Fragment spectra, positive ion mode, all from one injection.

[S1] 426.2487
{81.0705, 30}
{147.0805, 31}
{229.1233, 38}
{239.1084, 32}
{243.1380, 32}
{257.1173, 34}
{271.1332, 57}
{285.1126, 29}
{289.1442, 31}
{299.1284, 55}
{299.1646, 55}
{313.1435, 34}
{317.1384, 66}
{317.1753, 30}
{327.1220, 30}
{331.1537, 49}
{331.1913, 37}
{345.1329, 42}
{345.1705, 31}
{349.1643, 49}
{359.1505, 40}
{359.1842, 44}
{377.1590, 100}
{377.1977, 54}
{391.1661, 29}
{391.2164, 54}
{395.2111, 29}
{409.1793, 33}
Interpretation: Likely formula C22H32O7 ([M+NH4]+, ion C22H36NO7+). RT 9.2 min.

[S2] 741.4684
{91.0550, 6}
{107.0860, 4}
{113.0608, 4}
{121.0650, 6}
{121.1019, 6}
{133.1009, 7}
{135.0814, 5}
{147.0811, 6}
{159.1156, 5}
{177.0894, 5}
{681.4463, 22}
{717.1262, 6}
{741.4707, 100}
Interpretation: By mass alone: 135.0814 C9H11O+, 121.1019 C9H13+, 121.0650 C8H9O+, 107.0860 C8H11+, 91.0550 C7H7+. RT 9.2 min.

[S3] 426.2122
{107.0857, 25} "C8H11+"
{109.0653, 25} "C7H9O+"
{119.0860, 27} "C9H11+"
{123.0809, 27} "C8H11O+"
{159.0804, 26} "C11H11O+"
{171.1161, 29}
{199.1124, 26} "C14H15O+"
{213.1275, 30} "C15H17O+"
{227.1085, 34} "C15H15O2+"
{241.1224, 35}
{255.1377, 34}
{259.1327, 43}
{269.1171, 28}
{273.1124, 26}
{273.1488, 45} "C17H21O3+"
{287.1280, 33}
{301.1432, 62}
{305.1377, 27}
{315.1594, 33} "C19H23O4+"
{319.1541, 47} "C18H23O5+"
{329.1384, 43}
{333.1697, 52}
{347.1490, 42}
{351.1811, 27} "C19H27O6+ (C2H5NO2 lost)"
{361.1641, 55}
{379.1356, 27}
{379.1757, 100} "C20H27O7+ (CH5NO lost)"
{393.1910, 30}
Interpretation: Tentative composition C21H32NO8+. RT 9.1 min.

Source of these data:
Source given for the study: environmental samples
MS platform: Q Exactive
Preparation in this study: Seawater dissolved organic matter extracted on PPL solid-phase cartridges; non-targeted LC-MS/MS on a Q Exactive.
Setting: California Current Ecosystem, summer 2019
Extract: PPL solid-phase extraction
Material: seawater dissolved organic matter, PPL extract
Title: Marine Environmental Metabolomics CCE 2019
